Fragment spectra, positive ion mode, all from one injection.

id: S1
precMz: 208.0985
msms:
  - [161.0959, 128]
  - [158.0650, 165]
  - [148.0786, 139, "C9H10NO+ loss of C2H4O2"]
  - [132.0934, 119]
  - [132.0460, 380, "C8H6NO+ loss of C3H8O2"]
  - [130.0663, 999, "C9H8N+ loss of C2H6O3"]
  - [120.0817, 119, "C8H10N+ loss of C3H4O3"]
  - [109.0238, 107]
  - [105.0447, 290]
  - [95.0487, 142, "C6H7O+"]
ID: Tentative composition C11H14NO3+. Estimated probability 0.66. Eluted at 2.4 min.

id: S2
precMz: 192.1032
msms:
  - [192.1017, 999, "C11H14NO2+ precursor"]
  - [179.9166, 120]
  - [173.1071, 127]
  - [150.0916, 601, "C9H12NO+ loss of C2H2O"]
  - [149.0800, 163]
  - [134.0599, 232, "C8H8NO+ loss of C3H6O"]
  - [121.0314, 115, "C7H5O2+ loss of C4H9N"]
  - [107.0520, 105, "C7H7O+ loss of C4H7NO"]
  - [106.0653, 178, "C7H8N+ loss of C4H6O2"]
  - [105.0493, 143]
ID: Tentative composition C11H14NO2+. Estimated probability 0.60. Eluted at 2.4 min.

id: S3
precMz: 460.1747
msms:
  - [177.0348, 494]
  - [162.0226, 254, "C5H8NO3S+"]
  - [131.0472, 361, "C4H7N2O3+"]
  - [130.0533, 615]
  - [116.0194, 212, "C4H6NOS+"]
  - [93.0711, 579, "C7H9+"]
  - [85.0411, 395, "C3H5N2O+"]
  - [84.0457, 999, "C4H6NO+"]
  - [79.0559, 467, "C6H7+"]
  - [76.0223, 399, "C2H6NS+"]
ID: Tentative composition C19H30N3O8S+. Estimated probability 0.61. Eluted at 2.4 min.
Candidates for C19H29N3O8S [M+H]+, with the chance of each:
- CCC=CC=CC(CC(=O)O)SCC(NC(=O)CCC(N)C(=O)O)C(=O)NCC(=O)O (in silico) 0.10
- not listed 0.90

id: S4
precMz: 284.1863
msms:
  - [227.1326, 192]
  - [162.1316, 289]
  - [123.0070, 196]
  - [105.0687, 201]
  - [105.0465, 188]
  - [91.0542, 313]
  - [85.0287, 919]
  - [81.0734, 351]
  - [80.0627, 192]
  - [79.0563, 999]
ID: Tentative composition C15H26NO4+. Eluted at 2.4 min.

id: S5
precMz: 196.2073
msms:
  - [196.2075, 999, "C13H26N+ precursor"]
  - [175.0275, 26]
  - [135.0433, 16]
  - [115.1349, 27]
  - [114.1286, 280, "C7H16N+ loss of C6H10"]
  - [112.1124, 31, "C7H14N+ loss of C6H12"]
  - [109.0650, 14]
  - [108.0550, 24]
  - [84.0919, 20]
  - [83.0872, 280, "C6H11+"]
ID: [M+H]+ of C13H25N; best candidate, uncertain: N,N-Dicyclohexylmethylamine, CN(C1CCCCC1)C1CCCCC1. Likely class: Organonitrogen compounds. Estimated probability 0.57. Eluted at 2.4 min.
Candidates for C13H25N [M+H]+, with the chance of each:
- N,N-Dicyclohexylmethylamine, CN(C1CCCCC1)C1CCCCC1 0.57
- N-hept-6-enylcyclohexanamine, C=CCCCCCNC1CCCCC1 0.07
- not listed 0.36

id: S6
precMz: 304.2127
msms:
  - [304.2139, 203, "C15H30NO5+ precursor"]
  - [227.1289, 34]
  - [145.0516, 44, "C6H9O4+"]
  - [144.1048, 107, "C7H14NO2+"]
  - [95.0497, 46, "C6H7O+"]
  - [86.0338, 53]
  - [85.0298, 999, "C4H5O2+"]
  - [84.0835, 44, "C5H10N+"]
  - [83.0872, 58, "C6H11+"]
  - [79.0556, 65, "C6H7+"]
ID: Tentatively the lipid CAR 8:0;O (C15H29NO5, [M+H]+). Estimated probability 0.56. Eluted at 2.4 min.

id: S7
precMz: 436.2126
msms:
  - [202.1295, 178, "C10H20NOS+"]
  - [162.0230, 175, "C5H8NO3S+"]
  - [160.0886, 195]
  - [159.0849, 999, "C8H15OS+"]
  - [116.0183, 301, "C4H6NOS+"]
  - [109.1020, 186, "C8H13+"]
  - [89.0077, 217, "C3H5OS+"]
  - [87.0269, 175, "C4H7S+"]
  - [84.0458, 645, "C4H6NO+"]
  - [76.0237, 784, "C2H6NS+"]
ID: Ion C18H34N3O7S+, likely [M+H]+ of C18H33N3O7S; structure open. Estimated probability 0.84. Eluted at 2.4 min.
Candidates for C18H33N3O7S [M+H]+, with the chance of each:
- NC(CCC(=O)NC(CSCCCCCCCCO)C(=O)NCC(=O)O)C(=O)O (in silico) 0.06
- CCCCCC(CCO)SCC(NC(=O)CCC(N)C(=O)O)C(=O)NCC(=O)O (in silico) 0.05
- Glutamyl-S-(C8H17O)-cysteinylglycine, CCCCCCCC(O)SCC(NC(=O)CCC(N)C(=O)O)C(=O)NCC(=O)O 0.03
- not listed 0.86

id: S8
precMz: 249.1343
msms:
  - [187.1004, 333, "C9H15O4+ loss of C2H6O2"]
  - [173.0839, 398, "C8H13O4+ loss of C3H8O2"]
  - [129.0552, 435, "C6H9O3+"]
  - [120.0462, 187]
  - [117.0583, 170]
  - [115.0775, 520, "C6H11O2+"]
  - [113.0604, 299, "C6H9O2+"]
  - [111.0444, 707, "C6H7O2+"]
  - [97.0661, 320, "C6H9O+"]
  - [83.0506, 999, "C5H7O+"]
ID: Tentative composition C11H21O6+. Estimated probability 0.53. Eluted at 2.5 min.

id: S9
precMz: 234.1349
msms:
  - [217.1106, 172, "C10H17O5+ loss of NH3"]
  - [173.0824, 429, "C8H13O4+ loss of C2H7NO"]
  - [155.0709, 999, "C8H11O3+ loss of C2H9NO2"]
  - [129.0568, 122, "C6H9O3+"]
  - [128.0638, 122]
  - [127.0786, 157]
  - [111.0472, 830]
  - [101.0602, 138, "C5H9O2+"]
  - [83.0506, 520, "C5H7O+"]
  - [81.0734, 222]
ID: [M+NH4]+ of C10H16O5; best candidate, uncertain: Lactone G (AA-DEG), O=C1CCCCC(=O)OCCOCCO1. This scan alone may not settle the call. Estimated probability 0.59. Eluted at 2.5 min.
Candidates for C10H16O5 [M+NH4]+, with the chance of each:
- Lactone G (AA-DEG), O=C1CCCCC(=O)OCCOCCO1 0.59
- not listed 0.41

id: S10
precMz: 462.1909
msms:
  - [462.1921, 320, "C19H32N3O8S+ precursor"]
  - [333.1468, 247, "C17H21N2O5+"]
  - [179.0504, 235]
  - [177.0351, 818]
  - [131.0467, 388, "C4H7N2O3+"]
  - [130.0515, 699, "C5H8NO3+"]
  - [113.0368, 247, "C4H5N2O2+"]
  - [85.0415, 646, "C3H5N2O+"]
  - [84.0455, 999, "C4H6NO+"]
  - [76.0234, 901, "C2H6NS+"]
ID: Ion C19H32N3O8S+, likely [M+H]+ of C19H31N3O8S; structure open. Likely class: Carboxylic acids and derivatives. Estimated probability 0.81. Eluted at 2.5 min.
Candidates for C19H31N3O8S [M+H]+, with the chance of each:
- CCCCCC1OC(=O)CC1SCC(NC(=O)CCC(N)C(=O)O)C(=O)NCC(=O)O (in silico) 0.08
- CCCCC=CC(CC(=O)O)SCC(NC(=O)CCC(N)C(=O)O)C(=O)NCC(=O)O (in silico) 0.03
- not listed 0.89

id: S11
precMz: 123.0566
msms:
  - [123.0563, 590, "C6H7N2O+ precursor"]
  - [96.0448, 288, "C5H6NO+ loss of HCN"]
  - [80.7046, 35]
  - [80.0508, 999, "C5H6N+ loss of HNCO"]
ID: [M+H]+ of C6H6N2O; best candidate, uncertain: Nicotinamide, NC(=O)c1cccnc1. This scan alone may not settle the call. Estimated probability 0.69. Eluted at 2.5 min.
Candidates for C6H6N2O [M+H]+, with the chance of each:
- Nicotinamide, NC(=O)c1cccnc1 0.69
- Isonicotinamide, NC(=O)c1ccncc1 0.06
- not listed 0.25

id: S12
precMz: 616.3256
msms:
  - [616.3281, 55, "C30H51NO10P+ precursor"]
  - [614.3121, 33]
  - [185.0777, 60]
  - [184.0754, 999]
  - [125.0021, 446, "C2H6O4P+"]
  - [104.1093, 292, "C5H14NO+"]
  - [98.9849, 45, "H4O4P+"]
  - [87.1011, 41]
  - [86.0980, 504, "C5H12N+"]
  - [84.0807, 86, "C5H10N+"]
ID: Tentatively the lipid LPC 22:6;O3 (C30H50NO10P, [M+H]+). Estimated probability 0.64. Eluted at 2.7 min.

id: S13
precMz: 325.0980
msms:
  - [325.0969, 618, "C13H17N4O4S+ precursor"]
  - [259.1317, 215]
  - [156.0127, 860, "C6H6NO2S+"]
  - [142.0640, 291]
  - [112.0530, 225]
  - [110.0612, 368, "C6H8NO+"]
  - [108.0465, 916, "C6H6NO+"]
  - [99.0609, 170]
  - [92.0511, 999, "C6H6N+"]
  - [91.0548, 278, "C7H7+"]
ID: Ion C13H17N4O4S+, likely [M+H]+ of C13H16N4O4S; structure open. This scan alone may not settle the call. Estimated probability 0.81. Eluted at 2.7 min.

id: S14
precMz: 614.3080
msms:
  - [614.3032, 60]
  - [498.1479, 28]
  - [185.0804, 34]
  - [184.0749, 999, "C5H15NO4P+"]
  - [136.0601, 26]
  - [125.0003, 251, "C2H6O4P+"]
  - [104.1089, 240, "C5H14NO+"]
  - [98.9846, 63, "H4O4P+"]
  - [86.0981, 482, "C5H12N+"]
  - [81.0729, 48]
ID: Tentative composition C30H49NO10P+. Likely class: Glycerophospholipids. Estimated probability 0.90. Eluted at 2.7 min.

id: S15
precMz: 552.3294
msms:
  - [552.3304, 138, "C26H51NO9P+ precursor"]
  - [534.3170, 60]
  - [185.0780, 79]
  - [184.0744, 999, "C5H15NO4P+"]
  - [125.0011, 448, "C2H6O4P+"]
  - [104.1085, 344, "C5H14NO+"]
  - [98.9855, 56, "H4O4P+"]
  - [91.0555, 25]
  - [87.1004, 24]
  - [86.0978, 582, "C5H12N+"]
ID: Tentatively the lipid PC 18:1;O (C26H50NO9P, [M+H]+). Estimated probability 0.75. Eluted at 2.7 min.

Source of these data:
Organism: Mus musculus
Instrument: maXis
Preparation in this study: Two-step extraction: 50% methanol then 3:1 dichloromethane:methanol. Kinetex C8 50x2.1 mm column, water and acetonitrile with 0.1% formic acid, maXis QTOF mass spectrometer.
Material: heart tissue
Health: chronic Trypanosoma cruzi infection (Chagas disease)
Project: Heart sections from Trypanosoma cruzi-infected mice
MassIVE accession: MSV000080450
